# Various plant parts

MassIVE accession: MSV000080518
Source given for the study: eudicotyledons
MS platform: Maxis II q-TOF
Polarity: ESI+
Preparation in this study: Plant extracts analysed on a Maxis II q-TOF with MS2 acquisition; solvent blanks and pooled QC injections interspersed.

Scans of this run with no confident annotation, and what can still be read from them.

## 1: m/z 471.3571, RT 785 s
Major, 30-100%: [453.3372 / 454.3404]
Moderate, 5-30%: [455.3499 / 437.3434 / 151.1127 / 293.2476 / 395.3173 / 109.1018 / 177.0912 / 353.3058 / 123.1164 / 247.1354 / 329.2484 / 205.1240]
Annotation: By mass alone: 151.1127 C10H15O+, 109.1018 C8H13+.

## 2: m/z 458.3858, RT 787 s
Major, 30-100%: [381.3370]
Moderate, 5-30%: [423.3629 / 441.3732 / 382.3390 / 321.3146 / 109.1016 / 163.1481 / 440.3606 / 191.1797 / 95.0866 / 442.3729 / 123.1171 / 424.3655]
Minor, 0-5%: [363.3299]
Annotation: Tentative formulas, best first: C26H52NO5+, score 0.61. Assuming C26H52NO5+: assigned ions: 381.3370 C24H45O3+, 321.3146 C22H41O+, 191.1797 C14H23+, 109.1016 C8H13+, 95.0866 C7H11+.

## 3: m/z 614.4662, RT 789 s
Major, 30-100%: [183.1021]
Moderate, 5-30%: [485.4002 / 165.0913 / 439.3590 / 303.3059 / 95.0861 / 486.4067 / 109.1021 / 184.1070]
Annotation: By mass alone: 109.1021 C8H13+, 95.0861 C7H11+.

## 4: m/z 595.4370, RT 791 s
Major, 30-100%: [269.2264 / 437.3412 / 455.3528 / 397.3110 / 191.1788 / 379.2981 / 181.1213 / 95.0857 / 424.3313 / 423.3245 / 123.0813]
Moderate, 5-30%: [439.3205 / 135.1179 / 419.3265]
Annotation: By mass alone: 123.0813 C8H11O+, 95.0857 C7H11+.

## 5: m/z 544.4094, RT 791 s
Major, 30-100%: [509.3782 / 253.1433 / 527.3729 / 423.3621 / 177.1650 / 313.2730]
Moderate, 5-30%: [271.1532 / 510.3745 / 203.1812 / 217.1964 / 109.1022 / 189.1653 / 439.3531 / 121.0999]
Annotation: By mass alone: 109.1022 C8H13+.

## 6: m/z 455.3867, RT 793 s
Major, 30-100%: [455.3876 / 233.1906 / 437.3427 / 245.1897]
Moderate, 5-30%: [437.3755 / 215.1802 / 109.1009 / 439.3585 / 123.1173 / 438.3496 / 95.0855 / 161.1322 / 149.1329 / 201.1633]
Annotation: Tentative composition C31H51O2+. Confidence 0.57.
Peak formulas, by exact mass: 95.0855 C7H11+; 109.1009 C8H13+; 201.1633 C15H21+; 215.1802 C16H23+; 233.1906 C16H25O+; 245.1897 C17H25O+; 439.3585 C30H47O2+; 455.3876 precursor

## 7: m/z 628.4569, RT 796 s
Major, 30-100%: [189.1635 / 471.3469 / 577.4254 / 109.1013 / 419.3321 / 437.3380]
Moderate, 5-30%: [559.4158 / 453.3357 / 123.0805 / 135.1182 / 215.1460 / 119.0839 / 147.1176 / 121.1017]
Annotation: Tentative composition C38H62NO6+. This scan alone may not settle the call. Confidence 0.65.
Peak formulas, by exact mass: 109.1013 C8H13+; 123.0805 C8H11O+; 189.1635 C14H21+; 419.3321 C30H43O+; 453.3357 C30H45O3+; 471.3469 C30H47O4+

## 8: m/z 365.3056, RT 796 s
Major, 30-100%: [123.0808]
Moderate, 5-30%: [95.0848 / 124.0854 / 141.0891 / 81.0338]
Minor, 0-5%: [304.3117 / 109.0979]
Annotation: Tentative formulas, best first: C23H41O3+, score 0.79. Assuming C23H41O3+: fragments: 123.0808 C8H11O+, 95.0848 C7H11+, 81.0338 C5H5O+.

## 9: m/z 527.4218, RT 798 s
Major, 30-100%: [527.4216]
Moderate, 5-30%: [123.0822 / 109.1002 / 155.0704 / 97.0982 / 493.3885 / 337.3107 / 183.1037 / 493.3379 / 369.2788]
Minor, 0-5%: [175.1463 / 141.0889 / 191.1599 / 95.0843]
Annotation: Ion formula C33H55N2O3+; adduct and structure open. Another ion of the same compound would help confirm this.

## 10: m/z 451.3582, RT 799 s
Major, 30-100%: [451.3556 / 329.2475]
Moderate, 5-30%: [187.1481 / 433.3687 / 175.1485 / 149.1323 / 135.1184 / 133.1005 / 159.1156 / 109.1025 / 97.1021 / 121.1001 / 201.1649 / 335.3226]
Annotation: Tentative composition C31H47O2+. Confidence 0.81.
Peak formulas, by exact mass: 97.1021 C7H13+; 109.1025 C8H13+; 187.1481 C14H19+; 201.1649 C15H21+; 329.2475 C22H33O2+; 451.3556 precursor

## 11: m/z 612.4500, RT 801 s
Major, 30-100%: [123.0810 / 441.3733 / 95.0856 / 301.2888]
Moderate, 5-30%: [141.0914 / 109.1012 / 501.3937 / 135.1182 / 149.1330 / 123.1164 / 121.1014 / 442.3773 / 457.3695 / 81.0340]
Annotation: By mass alone: 109.1012 C8H13+, 95.0856 C7H11+.

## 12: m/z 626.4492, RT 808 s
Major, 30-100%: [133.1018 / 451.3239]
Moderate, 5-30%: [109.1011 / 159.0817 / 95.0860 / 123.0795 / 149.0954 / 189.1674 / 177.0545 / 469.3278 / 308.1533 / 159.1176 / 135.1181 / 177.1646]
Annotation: By mass alone: 109.1011 C8H13+, 95.0860 C7H11+.

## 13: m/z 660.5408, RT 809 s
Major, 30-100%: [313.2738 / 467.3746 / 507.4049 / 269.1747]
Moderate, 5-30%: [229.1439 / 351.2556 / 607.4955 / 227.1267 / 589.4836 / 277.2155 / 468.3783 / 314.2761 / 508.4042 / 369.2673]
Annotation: Tentative composition C37H74NO8+.
Peak formulas, by exact mass: 229.1439 C12H21O4+; 269.1747 C15H25O4+; 277.2155 C18H29O2+; 313.2738 C19H37O3+; 351.2556 C21H35O4+; 589.4836 C37H65O5+; 607.4955 C37H67O6+

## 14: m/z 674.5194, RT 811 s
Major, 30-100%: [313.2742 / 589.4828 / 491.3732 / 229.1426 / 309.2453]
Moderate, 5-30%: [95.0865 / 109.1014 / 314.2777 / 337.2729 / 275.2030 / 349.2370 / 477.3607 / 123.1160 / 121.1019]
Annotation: By mass alone: 109.1014 C8H13+, 95.0865 C7H11+.

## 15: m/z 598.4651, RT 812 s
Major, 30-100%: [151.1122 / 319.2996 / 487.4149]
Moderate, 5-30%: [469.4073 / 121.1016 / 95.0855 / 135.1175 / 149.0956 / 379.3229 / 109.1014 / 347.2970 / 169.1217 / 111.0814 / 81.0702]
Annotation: By mass alone: 111.0814 C7H11O+, 109.1014 C8H13+, 95.0855 C7H11+, 81.0702 C6H9+.

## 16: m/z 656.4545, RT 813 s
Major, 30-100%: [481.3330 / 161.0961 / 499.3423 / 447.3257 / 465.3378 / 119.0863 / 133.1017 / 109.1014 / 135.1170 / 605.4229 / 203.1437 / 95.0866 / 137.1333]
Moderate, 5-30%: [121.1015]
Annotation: Tentative composition C39H62NO7+. Confidence 0.59.
Peak formulas, by exact mass: 95.0866 C7H11+; 109.1014 C8H13+; 119.0863 C9H11+; 137.1333 C10H17+; 161.0961 C11H13O+; 203.1437 C14H19O+; 447.3257 C31H43O2+; 465.3378 C31H45O3+; 481.3330 C31H45O4+; 499.3423 C31H47O5+

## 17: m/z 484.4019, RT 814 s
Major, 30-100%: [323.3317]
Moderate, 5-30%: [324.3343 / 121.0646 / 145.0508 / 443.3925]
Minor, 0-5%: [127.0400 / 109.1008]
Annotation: Tentative composition C28H54NO5+. Another ion of the same compound would help confirm this. Confidence 0.68.
Peak formulas, by exact mass: 109.1008 C8H13+; 121.0646 C8H9O+; 127.0400 C6H7O3+; 145.0508 C6H9O4+; 323.3317 C22H43O+

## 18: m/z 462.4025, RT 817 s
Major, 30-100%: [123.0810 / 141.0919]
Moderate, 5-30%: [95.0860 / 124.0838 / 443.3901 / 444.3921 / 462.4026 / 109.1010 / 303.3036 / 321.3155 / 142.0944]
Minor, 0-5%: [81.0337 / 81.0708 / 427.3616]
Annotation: Tentative composition C30H53O3+. What was isolated is the M+1 isotope of that ion. Confidence 0.84.

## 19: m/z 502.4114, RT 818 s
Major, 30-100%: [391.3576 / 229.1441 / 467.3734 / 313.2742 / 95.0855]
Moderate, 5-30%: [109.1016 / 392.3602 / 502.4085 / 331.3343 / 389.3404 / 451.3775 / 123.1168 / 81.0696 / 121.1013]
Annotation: Tentative composition C28H56NO6+. Confidence 0.81.
Peak formulas, by exact mass: 81.0696 C6H9+; 95.0855 C7H11+; 109.1016 C8H13+; 229.1441 C12H21O4+; 313.2742 C19H37O3+; 389.3404 C26H45O2+; 391.3576 C26H47O2+; 467.3734 C28H51O5+; 502.4085 precursor

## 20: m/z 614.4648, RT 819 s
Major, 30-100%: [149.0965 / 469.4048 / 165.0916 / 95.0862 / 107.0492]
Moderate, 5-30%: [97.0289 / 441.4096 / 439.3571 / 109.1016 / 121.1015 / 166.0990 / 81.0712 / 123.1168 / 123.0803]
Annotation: Tentative formulas, best first: C34H64NO8+, score 0.64. Assuming C34H64NO8+: fragment formulas: 469.4048 C32H53O2+, 441.4096 C31H53O+, 165.0916 C10H13O2+, 149.0965 C10H13O+, 123.0803 C8H11O+, 109.1016 C8H13+, 107.0492 C7H7O+, 97.0289 C5H5O2+, 95.0862 C7H11+, 81.0712 C6H9+.

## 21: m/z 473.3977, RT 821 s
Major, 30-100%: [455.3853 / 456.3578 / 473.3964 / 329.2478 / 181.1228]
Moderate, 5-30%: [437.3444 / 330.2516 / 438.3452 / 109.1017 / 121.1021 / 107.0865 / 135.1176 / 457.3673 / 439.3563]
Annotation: By mass alone: 109.1017 C8H13+, 107.0865 C8H11+. Tentative formulas, best first: C26H53N2O5+, score 0.27.

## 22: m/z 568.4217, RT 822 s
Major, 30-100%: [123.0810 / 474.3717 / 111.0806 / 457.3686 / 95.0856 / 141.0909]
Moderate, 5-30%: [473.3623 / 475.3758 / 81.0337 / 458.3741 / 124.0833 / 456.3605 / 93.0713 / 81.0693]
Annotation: Tentative composition C32H58NO7+. Confidence 0.80.
Peak formulas, by exact mass: 81.0337 C5H5O+; 81.0693 C6H9+; 93.0713 C7H9+; 95.0856 C7H11+; 111.0806 C7H11O+; 123.0810 C8H11O+; 141.0909 C8H13O2+; 457.3686 C30H49O3+; 473.3623 C30H49O4+; 474.3717 C30H50O4+•

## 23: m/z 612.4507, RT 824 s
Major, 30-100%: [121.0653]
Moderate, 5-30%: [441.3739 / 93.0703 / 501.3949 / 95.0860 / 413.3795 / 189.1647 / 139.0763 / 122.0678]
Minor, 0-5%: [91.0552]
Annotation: By mass alone: 95.0860 C7H11+, 93.0703 C7H9+.

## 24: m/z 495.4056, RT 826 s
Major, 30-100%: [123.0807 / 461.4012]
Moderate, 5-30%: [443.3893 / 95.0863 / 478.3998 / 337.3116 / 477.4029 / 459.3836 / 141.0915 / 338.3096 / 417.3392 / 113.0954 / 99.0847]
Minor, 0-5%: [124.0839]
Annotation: Tentative composition C30H55O5+. Confidence 0.80.
Peak formulas, by exact mass: 95.0863 C7H11+; 113.0954 C7H13O+; 123.0807 C8H11O+; 141.0915 C8H13O2+; 337.3116 C22H41O2+; 417.3392 C27H45O3+; 459.3836 C30H51O3+

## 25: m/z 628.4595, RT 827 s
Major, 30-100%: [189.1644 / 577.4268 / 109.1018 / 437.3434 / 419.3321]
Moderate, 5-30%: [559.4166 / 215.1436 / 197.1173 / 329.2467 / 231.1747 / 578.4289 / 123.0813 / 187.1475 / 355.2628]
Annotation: Ion C38H62NO6+, likely [M+NH4]+ of C38H58O6; structure open. This scan alone may not settle the call. Confidence 0.79.
Peak formulas, by exact mass: 109.1018 C8H13+; 123.0813 C8H11O+; 189.1644 C14H21+; 197.1173 C11H17O3+; 215.1436 C15H19O+; 231.1747 C16H23O+; 329.2467 C22H33O2+; 355.2628 C24H35O2+; 419.3321 C30H43O+; 437.3434 C30H45O2+

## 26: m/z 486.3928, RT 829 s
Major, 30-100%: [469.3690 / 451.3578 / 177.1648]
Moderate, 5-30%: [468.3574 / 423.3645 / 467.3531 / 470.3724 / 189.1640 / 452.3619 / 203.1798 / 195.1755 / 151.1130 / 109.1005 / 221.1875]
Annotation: Neutral losses: NH3 to 469.3690, H2O + NH3 to 451.3578. By mass alone: 151.1130 C10H15O+.

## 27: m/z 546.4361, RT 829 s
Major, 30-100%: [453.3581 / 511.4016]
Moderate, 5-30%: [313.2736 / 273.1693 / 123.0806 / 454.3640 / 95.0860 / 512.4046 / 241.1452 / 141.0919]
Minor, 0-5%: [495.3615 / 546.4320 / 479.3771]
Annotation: Tentative composition C30H60NO7+.
Peak formulas, by exact mass: 95.0860 C7H11+; 123.0806 C8H11O+; 141.0919 C8H13O2+; 241.1452 C13H21O4+; 273.1693 C14H25O5+; 313.2736 C19H37O3+; 453.3581 C27H49O5+; 479.3771 C29H51O5+; 511.4016 C30H55O6+

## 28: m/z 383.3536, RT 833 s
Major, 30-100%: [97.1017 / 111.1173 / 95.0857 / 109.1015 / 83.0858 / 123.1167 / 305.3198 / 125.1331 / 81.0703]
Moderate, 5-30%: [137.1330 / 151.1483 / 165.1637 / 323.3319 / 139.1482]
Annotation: Ion C24H47O3+, likely [M+H]+ of C24H46O3; structure open. Confidence 0.77.
Peak formulas, by exact mass: 81.0703 C6H9+; 83.0858 C6H11+; 95.0857 C7H11+; 97.1017 C7H13+; 109.1015 C8H13+; 111.1173 C8H15+; 125.1331 C9H17+; 137.1330 C10H17+; 139.1482 C10H19+; 151.1483 C11H19+; 165.1637 C12H21+; 305.3198 C22H41+; 323.3319 C22H43O+

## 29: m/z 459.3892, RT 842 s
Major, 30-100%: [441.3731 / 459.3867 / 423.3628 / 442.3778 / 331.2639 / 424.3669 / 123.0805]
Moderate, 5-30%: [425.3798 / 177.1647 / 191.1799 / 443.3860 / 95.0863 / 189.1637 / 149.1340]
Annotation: By mass alone: 95.0863 C7H11+.
